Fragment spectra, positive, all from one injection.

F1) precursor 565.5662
310.3096 999 C20H40NO+
282.2770 984 C18H36NO+
309.3290 259
563.3726 251
562.3328 228
284.2880 221
311.3192 210
299.3068 188 C18H39N2O+
327.3387 166 C20H43N2O+
281.2918 146 C18H37N2+
436.2278 135
328.3407 133
300.3163 131
238.9248 129
397.2155 111
349.1930 109
281.3473 106
183.0613 102
245.0974 102
309.9944 102
371.1670 102
563.2866 100
ID: Ion formula probably C36H73N2O2+. Eluted at 10.3 min.
Candidates for C36H72N2O2 [M+H]+, with the chance of each: 0.29 N-[2-(hexadecanoylamino)ethyl]octadecanamide, CCCCCCCCCCCCCCCCCC(=O)NCCNC(=O)CCCCCCCCCCCCCCC; 0.07 N-[4-(hexadecanoylamino)butyl]hexadecanamide, CCCCCCCCCCCCCCCC(=O)NCCCCNC(=O)CCCCCCCCCCCCCCC; 0.64 none of these

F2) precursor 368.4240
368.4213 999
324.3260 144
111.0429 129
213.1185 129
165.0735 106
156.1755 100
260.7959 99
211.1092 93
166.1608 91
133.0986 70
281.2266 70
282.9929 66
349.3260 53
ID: Ion formula probably C25H54N+. A better scan would help confirm this. Eluted at 9.9 min.

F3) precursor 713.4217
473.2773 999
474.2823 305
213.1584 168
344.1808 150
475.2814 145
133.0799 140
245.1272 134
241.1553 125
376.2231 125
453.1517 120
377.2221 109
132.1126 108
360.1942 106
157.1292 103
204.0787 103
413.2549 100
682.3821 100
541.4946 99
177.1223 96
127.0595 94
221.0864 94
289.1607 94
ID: Fragments with one fitting formula: 132.1126 C5H14N3O+. Eluted at 5.0 min.

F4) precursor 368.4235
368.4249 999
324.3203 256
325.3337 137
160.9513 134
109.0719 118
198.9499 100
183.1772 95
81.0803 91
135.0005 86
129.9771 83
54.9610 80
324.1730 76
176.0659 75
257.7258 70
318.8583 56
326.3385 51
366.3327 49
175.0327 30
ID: Ion formula probably C25H54N+. A better scan would help confirm this. Eluted at 12.1 min.

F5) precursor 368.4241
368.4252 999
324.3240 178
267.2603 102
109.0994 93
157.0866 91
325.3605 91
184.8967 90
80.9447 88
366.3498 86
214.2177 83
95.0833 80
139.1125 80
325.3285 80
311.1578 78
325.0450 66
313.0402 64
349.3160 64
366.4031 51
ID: The ion is C25H54N+. A better scan would help confirm this. Eluted at 10.7 min.

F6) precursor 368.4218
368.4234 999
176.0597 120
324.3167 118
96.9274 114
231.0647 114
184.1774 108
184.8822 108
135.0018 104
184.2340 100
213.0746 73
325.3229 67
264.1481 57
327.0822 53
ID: Ion formula probably C25H54N+. A better scan would help confirm this. Eluted at 11.5 min.

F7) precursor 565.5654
282.2784 999 C18H36NO+
310.3083 816 C20H40NO+
299.3031 344 C18H39N2O+
311.3140 296
309.3242 283 C20H41N2+
327.3375 217 C20H43N2O+
300.3043 152
179.1437 144 C12H19O+
283.3382 133
543.4984 129
211.0651 126
158.9783 124
383.3099 124
163.0091 113
457.2734 109
563.2603 109
154.0788 108
208.0448 108
563.5104 108
255.2468 106
312.3791 106
328.3275 106
ID: Tentatively N-[2-(hexadecanoylamino)ethyl]octadecanamide, CCCCCCCCCCCCCCCCCC(=O)NCCNC(=O)CCCCCCCCCCCCCCC or a related isomer (C36H72N2O2, [M+H]+). A better scan would help confirm this. Eluted at 10.3 min.
Candidates for C36H72N2O2 [M+H]+, with the chance of each: 0.69 N-[2-(hexadecanoylamino)ethyl]octadecanamide, CCCCCCCCCCCCCCCCCC(=O)NCCNC(=O)CCCCCCCCCCCCCCC; 0.31 none of these

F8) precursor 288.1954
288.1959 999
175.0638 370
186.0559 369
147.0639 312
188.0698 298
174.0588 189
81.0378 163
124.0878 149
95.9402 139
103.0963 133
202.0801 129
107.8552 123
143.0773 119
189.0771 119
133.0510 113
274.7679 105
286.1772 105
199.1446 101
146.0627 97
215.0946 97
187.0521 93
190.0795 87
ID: The ion is C18H26NO2+. Eluted at 9.5 min.

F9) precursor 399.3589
296.2949 999 C19H38NO+ loss of C4H9NO2
297.2958 166
194.0299 113
298.2966 113
116.0658 99
120.0835 96
149.0181 96
211.1273 96
217.9934 89
373.3346 89
147.1096 88
239.2334 88
131.0035 85
161.9651 82
226.1547 82
255.1867 80
271.1745 80
294.1817 80
281.9816 77
327.0948 77
299.9551 75
293.1836 74
ID: Ion formula probably C23H47N2O3+. Likely class: Carboxylic acids and derivatives. Eluted at 6.8 min.
Candidates for C23H46N2O3 [M+H]+, with the chance of each: 0.50 pendecamaine, CCCCCCCCCCCCCCCC(=O)NCCC[N+](C)(C)CC(=O)[O-]; 0.50 none of these

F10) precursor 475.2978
251.0466 999
307.1093 967 C16H20O4P+ loss of C12H24
363.1721 677 C20H28O4P+ loss of C8H16
252.0498 261
308.1098 185
307.1796 94
364.1770 90
419.2347 62 C24H36O4P+ loss of C4H8
283.1477 59
167.0693 58
473.3279 55
253.0507 55
230.9390 54
251.0990 52
220.0027 51
154.9437 49
142.9464 47
171.8493 46
356.8878 44
379.2461 44
163.1081 43
419.2856 43
ID: [M+H]+ of C28H43O4P; best candidate, uncertain: bis(2,4-ditert-butylphenyl) hydrogen phosphate, CC(C)(C)c1ccc(OP(=O)(O)Oc2ccc(C(C)(C)C)cc2C(C)(C)C)c(C(C)(C)C)c1. Likely class: Organic phosphoric acids and derivatives. Eluted at 8.4 min.
Candidates for C28H43O4P [M+H]+, with the chance of each: 0.68 bis(2,4-ditert-butylphenyl) hydrogen phosphate, CC(C)(C)c1ccc(OP(=O)(O)Oc2ccc(C(C)(C)C)cc2C(C)(C)C)c(C(C)(C)C)c1; 0.32 none of these

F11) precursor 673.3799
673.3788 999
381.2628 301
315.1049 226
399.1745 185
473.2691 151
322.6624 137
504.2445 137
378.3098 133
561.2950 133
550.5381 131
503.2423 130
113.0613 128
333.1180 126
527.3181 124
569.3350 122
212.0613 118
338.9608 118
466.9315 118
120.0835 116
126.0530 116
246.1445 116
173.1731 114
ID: The ion is C32H58NaO13+. A better scan would help confirm this. Eluted at 6.9 min.

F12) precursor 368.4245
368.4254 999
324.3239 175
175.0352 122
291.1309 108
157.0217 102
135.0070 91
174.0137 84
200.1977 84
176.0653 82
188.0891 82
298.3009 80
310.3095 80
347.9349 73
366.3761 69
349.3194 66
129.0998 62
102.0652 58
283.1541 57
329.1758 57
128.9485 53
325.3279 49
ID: Ion formula probably C25H54N+. A better scan would help confirm this. Eluted at 10.5 min.

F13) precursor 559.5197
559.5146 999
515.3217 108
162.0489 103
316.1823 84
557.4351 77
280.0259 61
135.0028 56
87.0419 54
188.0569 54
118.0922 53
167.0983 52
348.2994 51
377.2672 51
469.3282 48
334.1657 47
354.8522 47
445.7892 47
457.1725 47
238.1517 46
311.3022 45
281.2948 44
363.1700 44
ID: Ion formula probably C34H68N2NaO2+. This ion alone may not settle the call. Eluted at 11.0 min.

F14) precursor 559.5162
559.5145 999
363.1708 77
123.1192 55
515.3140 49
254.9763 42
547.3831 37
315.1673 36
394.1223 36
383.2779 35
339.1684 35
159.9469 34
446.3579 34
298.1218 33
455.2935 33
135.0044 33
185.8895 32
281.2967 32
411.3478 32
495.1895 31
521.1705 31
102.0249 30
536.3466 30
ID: Ion formula probably C34H68N2NaO2+. This ion alone may not settle the call. Eluted at 10.5 min.

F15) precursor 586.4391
474.3129 999 C28H45NO3P+ loss of C8H16
418.2521 261 C24H37NO3P+ loss of C12H24
419.2572 215
475.3199 188
586.4397 181 C36H61NO3P+ (precursor)
530.3763 173 C32H53NO3P+ loss of C4H8
312.0312 119
531.3810 112
282.1614 105
315.2949 105
282.2750 98
418.2896 98
162.1775 93
177.1219 90
249.9357 88
477.3181 87
525.8109 87
200.1610 83
338.2215 83
306.1240 80 C16H21NO3P+
325.2454 78
362.1877 78 C20H29NO3P+
ID: Likely formula C36H60NO3P ([M+H]+, ion C36H61NO3P+). Likely class: Benzene and substituted derivatives. A better scan would help confirm this. Eluted at 11.8 min.
Candidates for C36H60NO3P [M+H]+, with the chance of each: 0.09 CCCCN(CCCC)P(=O)(Oc1ccc(C(C)(C)C)cc1C(C)(C)C)Oc1ccc(C(C)(C)C)cc1C(C)(C)C (in silico); 0.03 CC(C)(C)c1cc(C(C)(C)C)c(OP(N)(=O)Oc2c(C(C)(C)C)cc(C(C)(C)C)cc2C(C)(C)C)c(C(C)(C)C)c1 (in silico); 0.88 none of these

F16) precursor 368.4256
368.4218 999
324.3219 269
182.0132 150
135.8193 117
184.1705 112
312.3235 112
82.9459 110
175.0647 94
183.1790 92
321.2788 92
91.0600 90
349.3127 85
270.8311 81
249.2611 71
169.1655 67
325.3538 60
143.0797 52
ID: The ion is C25H54N+. A better scan would help confirm this. Eluted at 10.7 min.

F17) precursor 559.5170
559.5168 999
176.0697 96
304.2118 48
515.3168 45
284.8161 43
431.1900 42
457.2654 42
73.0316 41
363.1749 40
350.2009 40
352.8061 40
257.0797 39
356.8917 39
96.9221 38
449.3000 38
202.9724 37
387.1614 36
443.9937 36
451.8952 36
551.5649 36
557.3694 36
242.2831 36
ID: Ion formula probably C34H68N2NaO2+. This ion alone may not settle the call. Eluted at 10.5 min.

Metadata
Organism listed for the study: Homo sapiens
Instrument: maXis
Preparation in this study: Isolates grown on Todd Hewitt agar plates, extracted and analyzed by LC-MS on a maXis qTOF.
Medium: Todd Hewitt agar
Material: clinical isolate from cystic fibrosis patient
Study: CF Strains Todd Hewitt Agar
Tags: Cystic fibrosis, bacterial isolates
